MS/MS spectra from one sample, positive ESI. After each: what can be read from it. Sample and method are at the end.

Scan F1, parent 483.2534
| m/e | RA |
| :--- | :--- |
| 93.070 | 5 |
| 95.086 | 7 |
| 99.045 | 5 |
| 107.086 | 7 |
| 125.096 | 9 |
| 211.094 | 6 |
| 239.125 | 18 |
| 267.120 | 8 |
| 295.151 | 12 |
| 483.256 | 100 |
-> Tentative composition C23H40NaO9+. Estimated probability 0.59. Elutes at 4.9 min.
Peak assignments: 483.256 C23H40NaO9+ (precursor); 295.151 C14H24NaO5+; 267.120 C12H20NaO5+; 239.125 C11H20NaO4+; 211.094 C9H16NaO4+; 107.086 C8H11+; 99.045 C5H7O2+; 95.086 C7H11+; 93.070 C7H9+

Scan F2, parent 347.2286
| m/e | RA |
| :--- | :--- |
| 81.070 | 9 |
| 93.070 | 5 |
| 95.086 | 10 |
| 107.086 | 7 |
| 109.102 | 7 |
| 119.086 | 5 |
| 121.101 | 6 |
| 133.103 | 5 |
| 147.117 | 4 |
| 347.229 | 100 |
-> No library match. Candidate ion formulas, none certain: C15H31N4O5+, score 0.36. By mass alone: 147.117 C11H15+, 119.086 C9H11+, 109.102 C8H13+, 107.086 C8H11+, 95.086 C7H11+, 93.070 C7H9+, 81.070 C6H9+. Elutes at 4.6 min.

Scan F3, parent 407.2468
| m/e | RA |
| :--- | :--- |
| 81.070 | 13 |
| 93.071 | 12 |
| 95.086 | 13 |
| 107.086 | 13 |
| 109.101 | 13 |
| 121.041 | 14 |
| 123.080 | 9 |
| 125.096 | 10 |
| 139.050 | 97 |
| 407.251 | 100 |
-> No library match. Formula: undetermined. By mass alone: 139.050 C6H7N2O2+, 109.101 C8H13+, 107.086 C8H11+, 95.086 C7H11+, 81.070 C6H9+. Elutes at 4.2 min.

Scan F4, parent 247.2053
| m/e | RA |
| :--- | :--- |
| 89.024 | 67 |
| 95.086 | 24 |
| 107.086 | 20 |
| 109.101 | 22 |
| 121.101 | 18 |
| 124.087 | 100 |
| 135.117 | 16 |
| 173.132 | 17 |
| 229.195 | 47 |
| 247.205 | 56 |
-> Ion formula C17H27O+; adduct and structure open. Estimated probability 1.00. Elutes at 4.6 min.
Peak assignments: 247.205 C17H27O+ (precursor); 229.195 C17H25+ loss of H2O; 173.132 C13H17+ loss of C4H10O; 135.117 C10H15+; 109.101 C8H13+; 107.086 C8H11+; 95.086 C7H11+

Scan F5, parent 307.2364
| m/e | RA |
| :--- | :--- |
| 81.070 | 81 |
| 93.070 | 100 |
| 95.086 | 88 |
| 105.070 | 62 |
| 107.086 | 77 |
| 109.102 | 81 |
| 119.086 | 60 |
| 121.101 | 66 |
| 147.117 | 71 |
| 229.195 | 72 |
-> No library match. Formula: undetermined. By mass alone: 147.117 C11H15+, 119.086 C9H11+, 109.102 C8H13+, 107.086 C8H11+, 105.070 C8H9+, 95.086 C7H11+, 93.070 C7H9+, 81.070 C6H9+. Elutes at 4.6 min.

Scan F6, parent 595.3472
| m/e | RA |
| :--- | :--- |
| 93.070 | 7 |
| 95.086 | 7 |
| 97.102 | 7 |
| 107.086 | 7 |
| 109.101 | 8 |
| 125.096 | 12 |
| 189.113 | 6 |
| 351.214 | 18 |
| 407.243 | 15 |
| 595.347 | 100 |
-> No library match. Formula: undetermined. By mass alone: 109.101 C8H13+, 107.086 C8H11+, 97.102 C7H13+, 95.086 C7H11+, 93.070 C7H9+. Elutes at 4.8 min.

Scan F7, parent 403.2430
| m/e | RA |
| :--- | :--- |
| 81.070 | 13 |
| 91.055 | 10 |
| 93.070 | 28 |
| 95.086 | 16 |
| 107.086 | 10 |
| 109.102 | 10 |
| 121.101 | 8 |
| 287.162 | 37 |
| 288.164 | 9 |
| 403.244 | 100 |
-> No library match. Candidate ion formulas, none certain: C19H35N2O7+, score 0.40. By mass alone: 109.102 C8H13+, 107.086 C8H11+, 95.086 C7H11+, 93.070 C7H9+, 91.055 C7H7+, 81.070 C6H9+. Elutes at 5.1 min.

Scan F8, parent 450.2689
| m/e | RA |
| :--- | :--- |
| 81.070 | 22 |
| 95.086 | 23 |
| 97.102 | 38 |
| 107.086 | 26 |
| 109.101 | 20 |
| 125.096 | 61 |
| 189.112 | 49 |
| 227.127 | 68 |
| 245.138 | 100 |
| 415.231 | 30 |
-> Tentative composition C21H40NO9+. Elutes at 4.5 min.
Peak assignments: 245.138 C12H21O5+; 227.127 C12H19O4+; 189.112 C9H17O4+; 109.101 C8H13+; 107.086 C8H11+; 97.102 C7H13+; 95.086 C7H11+; 81.070 C6H9+

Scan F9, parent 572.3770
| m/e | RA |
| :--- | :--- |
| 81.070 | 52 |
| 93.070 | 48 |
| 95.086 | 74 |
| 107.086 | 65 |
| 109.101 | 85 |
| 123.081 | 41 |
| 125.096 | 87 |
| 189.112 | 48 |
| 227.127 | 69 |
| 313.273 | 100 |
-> Tentative composition C30H54NO9+. This spectrum alone may not be enough to confirm it. Estimated probability 0.62. Elutes at 5.1 min.
Peak assignments: 313.273 C19H37O3+; 227.127 C12H19O4+; 189.112 C9H17O4+; 109.101 C8H13+; 107.086 C8H11+; 95.086 C7H11+; 93.070 C7H9+; 81.070 C6H9+

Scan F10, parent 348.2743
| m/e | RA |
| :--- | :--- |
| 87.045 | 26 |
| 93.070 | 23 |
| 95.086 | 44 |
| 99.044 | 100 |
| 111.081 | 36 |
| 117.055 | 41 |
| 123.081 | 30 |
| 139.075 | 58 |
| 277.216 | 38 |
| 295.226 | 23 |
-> Ion C18H38NO5+, likely [M+NH4]+ of C18H34O5; structure open. Estimated probability 0.80. Elutes at 4.3 min.
Peak assignments: 295.226 C18H31O3+ loss of 2 H2O + NH3; 277.216 C18H29O2+ loss of H9NO3; 139.075 C8H11O2+; 117.055 C5H9O3+; 111.081 C7H11O+; 99.044 C5H7O2+; 95.086 C7H11+; 93.070 C7H9+; 87.045 C4H7O2+

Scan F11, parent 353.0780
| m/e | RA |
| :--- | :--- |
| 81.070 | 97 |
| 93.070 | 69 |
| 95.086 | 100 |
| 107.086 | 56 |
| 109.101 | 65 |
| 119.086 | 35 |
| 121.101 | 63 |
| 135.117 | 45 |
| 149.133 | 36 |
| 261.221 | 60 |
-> [M+K]+ of C18H18O5; best candidate, uncertain: Diethylene glycol dibenzoate, O=C(OCCOCCOC(=O)c1ccccc1)c1ccccc1. Another ion of the same compound would help confirm this. Estimated probability 0.70. Elutes at 5.1 min.
Peak assignments: 135.117 C10H15+; 119.086 C9H11+; 109.101 C8H13+; 107.086 C8H11+; 95.086 C7H11+; 93.070 C7H9+; 81.070 C6H9+

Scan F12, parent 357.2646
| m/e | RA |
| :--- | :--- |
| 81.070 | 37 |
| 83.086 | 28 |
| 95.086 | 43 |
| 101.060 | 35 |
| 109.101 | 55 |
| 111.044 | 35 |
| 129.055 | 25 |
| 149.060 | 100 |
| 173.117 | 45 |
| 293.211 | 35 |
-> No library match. Formula: undetermined. By mass alone: 173.117 C9H17O3+, 129.055 C6H9O3+, 111.044 C6H7O2+, 109.101 C8H13+, 101.060 C5H9O2+, 95.086 C7H11+, 83.086 C6H11+, 81.070 C6H9+. Elutes at 5.0 min.

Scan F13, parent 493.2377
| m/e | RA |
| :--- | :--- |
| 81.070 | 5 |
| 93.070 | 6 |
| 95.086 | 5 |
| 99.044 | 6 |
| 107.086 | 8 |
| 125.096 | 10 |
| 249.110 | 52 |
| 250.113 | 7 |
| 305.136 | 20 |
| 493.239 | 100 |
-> Ion C24H38NaO9+, likely [M+Na]+ of C24H38O9; structure open. Estimated probability 0.85. Elutes at 4.4 min.
Peak assignments: 493.239 C24H38NaO9+ (precursor); 305.136 C15H22NaO5+; 249.110 C12H18NaO4+; 107.086 C8H11+; 99.044 C5H7O2+; 95.086 C7H11+; 93.070 C7H9+; 81.070 C6H9+

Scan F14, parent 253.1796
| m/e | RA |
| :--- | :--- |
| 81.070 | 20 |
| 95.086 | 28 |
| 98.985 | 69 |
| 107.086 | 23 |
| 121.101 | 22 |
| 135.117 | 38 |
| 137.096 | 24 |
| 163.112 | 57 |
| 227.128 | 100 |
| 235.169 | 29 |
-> Ion formula C15H25O3+; adduct and structure open. Estimated probability 1.00. Elutes at 4.7 min.
Peak assignments: 235.169 C15H23O2+ loss of H2O; 163.112 C11H15O+ loss of C4H10O2; 137.096 C9H13O+; 135.117 C10H15+; 107.086 C8H11+; 95.086 C7H11+; 81.070 C6H9+

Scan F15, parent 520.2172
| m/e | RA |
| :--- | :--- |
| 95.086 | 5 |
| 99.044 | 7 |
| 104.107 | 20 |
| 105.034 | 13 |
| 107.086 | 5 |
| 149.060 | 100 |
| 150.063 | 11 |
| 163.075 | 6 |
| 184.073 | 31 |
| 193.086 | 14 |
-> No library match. Candidate ion formulas, none certain: C26H34NO10+, score 0.88. Under C26H34NO10+: fragments: 193.086 C11H13O3+, 163.075 C10H11O2+, 149.060 C9H9O2+, 107.086 C8H11+, 105.034 C7H5O+, 99.044 C5H7O2+, 95.086 C7H11+. Elutes at 5.1 min.

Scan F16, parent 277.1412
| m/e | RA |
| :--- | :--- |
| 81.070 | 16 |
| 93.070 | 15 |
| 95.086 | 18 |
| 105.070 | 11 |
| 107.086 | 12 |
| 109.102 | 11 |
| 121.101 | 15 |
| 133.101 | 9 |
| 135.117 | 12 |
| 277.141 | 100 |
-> Ion C14H22NaO4+, likely [M+Na]+ of C14H22O4; structure open. Estimated probability 0.85. Elutes at 4.7 min.
Peak assignments: 277.141 C14H22NaO4+ (precursor); 135.117 C10H15+; 133.101 C10H13+; 109.102 C8H13+; 107.086 C8H11+; 105.070 C8H9+; 95.086 C7H11+; 93.070 C7H9+; 81.070 C6H9+

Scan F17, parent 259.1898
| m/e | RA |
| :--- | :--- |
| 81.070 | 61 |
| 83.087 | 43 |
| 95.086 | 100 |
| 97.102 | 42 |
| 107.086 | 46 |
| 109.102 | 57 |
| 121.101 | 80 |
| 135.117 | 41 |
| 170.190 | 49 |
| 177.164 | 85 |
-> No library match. Formula: undetermined. By mass alone: 109.102 C8H13+, 97.102 C7H13+, 95.086 C7H11+, 81.070 C6H9+. Elutes at 4.7 min.

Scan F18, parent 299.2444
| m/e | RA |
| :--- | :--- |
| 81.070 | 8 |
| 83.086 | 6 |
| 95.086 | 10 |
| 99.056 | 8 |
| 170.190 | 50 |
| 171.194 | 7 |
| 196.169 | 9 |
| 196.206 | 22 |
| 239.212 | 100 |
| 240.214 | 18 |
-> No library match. Candidate ion formulas, none certain: C15H31N4O2+, score 0.14. By mass alone: 170.190 C11H24N+, 99.056 C4H7N2O+, 95.086 C7H11+, 83.086 C6H11+, 81.070 C6H9+. Elutes at 4.5 min.

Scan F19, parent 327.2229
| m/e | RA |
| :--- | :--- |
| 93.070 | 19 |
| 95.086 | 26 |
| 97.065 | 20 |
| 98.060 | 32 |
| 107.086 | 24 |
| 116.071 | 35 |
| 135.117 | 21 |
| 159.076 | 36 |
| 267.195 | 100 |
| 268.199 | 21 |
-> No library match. Formula: undetermined. By mass alone: 116.071 C5H10NO2+, 107.086 C8H11+, 98.060 C5H8NO+, 97.065 C6H9O+, 95.086 C7H11+, 93.070 C7H9+. Elutes at 4.2 min.

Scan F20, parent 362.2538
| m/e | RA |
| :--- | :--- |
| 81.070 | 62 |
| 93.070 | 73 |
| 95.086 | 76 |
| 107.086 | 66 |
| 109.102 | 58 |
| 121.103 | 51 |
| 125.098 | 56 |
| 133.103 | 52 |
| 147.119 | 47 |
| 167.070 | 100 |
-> Ion C18H36NO6+, likely [M+NH4]+ of C18H32O6; structure open. Estimated probability 0.89. Elutes at 4.3 min.
Peak assignments: 167.070 C9H11O3+; 109.102 C8H13+; 107.086 C8H11+; 95.086 C7H11+; 93.070 C7H9+; 81.070 C6H9+

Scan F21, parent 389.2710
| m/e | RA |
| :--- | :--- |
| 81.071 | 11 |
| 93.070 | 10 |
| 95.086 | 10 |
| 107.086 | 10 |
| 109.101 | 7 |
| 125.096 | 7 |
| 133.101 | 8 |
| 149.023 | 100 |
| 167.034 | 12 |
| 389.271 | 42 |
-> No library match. Candidate ion formulas, none certain: C21H41O4S+, score 0.32. By mass alone: 133.101 C10H13+, 109.101 C8H13+, 107.086 C8H11+, 95.086 C7H11+, 93.070 C7H9+, 81.071 C6H9+. Elutes at 4.5 min.

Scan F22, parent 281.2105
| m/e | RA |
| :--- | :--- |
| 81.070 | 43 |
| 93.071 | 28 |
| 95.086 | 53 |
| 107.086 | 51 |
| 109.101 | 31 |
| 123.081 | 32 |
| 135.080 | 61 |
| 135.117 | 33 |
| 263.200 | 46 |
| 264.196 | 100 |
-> Ion formula C17H29O3+; adduct and structure open. Estimated probability 0.95. Elutes at 4.9 min.
Peak assignments: 263.200 C17H27O2+ loss of H2O; 135.117 C10H15+; 135.080 C9H11O+; 109.101 C8H13+; 107.086 C8H11+; 95.086 C7H11+; 81.070 C6H9+

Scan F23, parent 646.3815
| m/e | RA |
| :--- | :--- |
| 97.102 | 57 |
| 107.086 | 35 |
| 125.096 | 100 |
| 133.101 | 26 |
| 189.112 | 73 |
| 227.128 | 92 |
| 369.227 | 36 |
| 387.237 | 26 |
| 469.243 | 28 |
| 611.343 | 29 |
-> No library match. Candidate ion formulas, none certain: C32H56NO12+, score 0.11. By mass alone: 133.101 C10H13+, 107.086 C8H11+, 97.102 C7H13+. Elutes at 4.9 min.

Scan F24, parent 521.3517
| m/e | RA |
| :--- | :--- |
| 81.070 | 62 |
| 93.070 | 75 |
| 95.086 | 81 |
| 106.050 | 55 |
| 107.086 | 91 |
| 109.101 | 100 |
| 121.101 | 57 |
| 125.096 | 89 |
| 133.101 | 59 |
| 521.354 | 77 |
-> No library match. Formula: undetermined. By mass alone: 133.101 C10H13+, 109.101 C8H13+, 107.086 C8H11+, 106.050 C3H8NO3+, 95.086 C7H11+, 93.070 C7H9+, 81.070 C6H9+. Elutes at 5.0 min.

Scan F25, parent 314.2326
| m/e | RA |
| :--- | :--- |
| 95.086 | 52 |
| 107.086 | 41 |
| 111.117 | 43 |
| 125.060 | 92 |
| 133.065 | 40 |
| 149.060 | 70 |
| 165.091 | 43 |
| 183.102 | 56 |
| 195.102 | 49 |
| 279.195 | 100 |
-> Tentative composition C17H32NO4+. Estimated probability 0.60. Elutes at 4.6 min.
Peak assignments: 279.195 C17H27O3+ loss of H2O + NH3; 183.102 C10H15O3+; 165.091 C10H13O2+; 149.060 C9H9O2+; 133.065 C9H9O+; 125.060 C7H9O2+; 111.117 C8H15+; 107.086 C8H11+; 95.086 C7H11+

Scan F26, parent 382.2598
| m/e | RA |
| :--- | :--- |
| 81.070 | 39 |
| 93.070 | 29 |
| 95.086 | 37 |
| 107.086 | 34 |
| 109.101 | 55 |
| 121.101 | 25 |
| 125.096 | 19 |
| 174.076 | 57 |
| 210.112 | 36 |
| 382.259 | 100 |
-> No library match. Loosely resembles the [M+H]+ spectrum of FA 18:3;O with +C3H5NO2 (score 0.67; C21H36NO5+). Candidate ion formulas, none certain: C21H36NO5+, score 0.80. Top candidate: [M+H]+ of C21H35NO5. Under C21H36NO5+: fragment formulas: 210.112 C11H16NO3+, 174.076 C7H12NO4+, 109.101 C8H13+, 107.086 C8H11+, 95.086 C7H11+, 93.070 C7H9+, 81.070 C6H9+. Elutes at 5.0 min.

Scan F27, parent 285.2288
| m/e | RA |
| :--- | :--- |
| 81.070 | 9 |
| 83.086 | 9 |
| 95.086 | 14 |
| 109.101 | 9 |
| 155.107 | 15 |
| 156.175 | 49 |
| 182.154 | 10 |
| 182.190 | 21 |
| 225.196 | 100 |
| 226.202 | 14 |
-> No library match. Candidate ion formulas, none certain: C14H29N4O2+, score 0.10. By mass alone: 156.175 C10H22N+, 109.101 C8H13+, 95.086 C7H11+, 83.086 C6H11+, 81.070 C6H9+. Elutes at 4.2 min.

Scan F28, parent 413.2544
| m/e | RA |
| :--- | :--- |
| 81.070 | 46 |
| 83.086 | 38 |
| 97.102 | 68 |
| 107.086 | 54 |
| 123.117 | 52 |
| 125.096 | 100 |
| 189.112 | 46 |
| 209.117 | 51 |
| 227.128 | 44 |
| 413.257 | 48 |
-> Tentative composition C22H37O7+. Estimated probability 0.64. Elutes at 4.4 min.
Peak assignments: 413.257 C22H37O7+ (precursor); 227.128 C12H19O4+; 209.117 C12H17O3+; 189.112 C9H17O4+; 123.117 C9H15+; 107.086 C8H11+; 97.102 C7H13+; 83.086 C6H11+; 81.070 C6H9+

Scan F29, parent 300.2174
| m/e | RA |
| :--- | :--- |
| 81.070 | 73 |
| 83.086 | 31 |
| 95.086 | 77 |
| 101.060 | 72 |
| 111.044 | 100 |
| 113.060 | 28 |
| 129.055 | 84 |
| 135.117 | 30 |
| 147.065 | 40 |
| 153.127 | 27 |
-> Ion C16H30NO4+, likely [M+NH4]+ of C16H26O4; structure open. Estimated probability 0.79. Elutes at 4.7 min.
Peak assignments: 153.127 C10H17O+; 147.065 C6H11O4+; 135.117 C10H15+; 129.055 C6H9O3+; 113.060 C6H9O2+; 111.044 C6H7O2+; 101.060 C5H9O2+; 95.086 C7H11+; 83.086 C6H11+; 81.070 C6H9+

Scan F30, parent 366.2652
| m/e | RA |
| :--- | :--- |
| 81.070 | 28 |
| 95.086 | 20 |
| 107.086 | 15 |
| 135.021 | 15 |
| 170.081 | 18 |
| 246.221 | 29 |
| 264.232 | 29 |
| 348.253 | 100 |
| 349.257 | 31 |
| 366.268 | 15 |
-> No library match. Formula: undetermined. By mass alone: 170.081 C8H12NO3+, 107.086 C8H11+, 95.086 C7H11+, 81.070 C6H9+. Elutes at 4.6 min.

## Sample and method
Organism listed for the study: Bike
Acquired on: Q Exactive
Study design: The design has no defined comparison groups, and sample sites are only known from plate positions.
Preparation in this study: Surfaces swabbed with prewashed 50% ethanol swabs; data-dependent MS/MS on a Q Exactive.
Extract: 50% ethanol swab
Material: swab of bike, helmet or lock surface
Setting: bike and helmet surfaces
Title: Wide MS Course Human Habitat Group 1
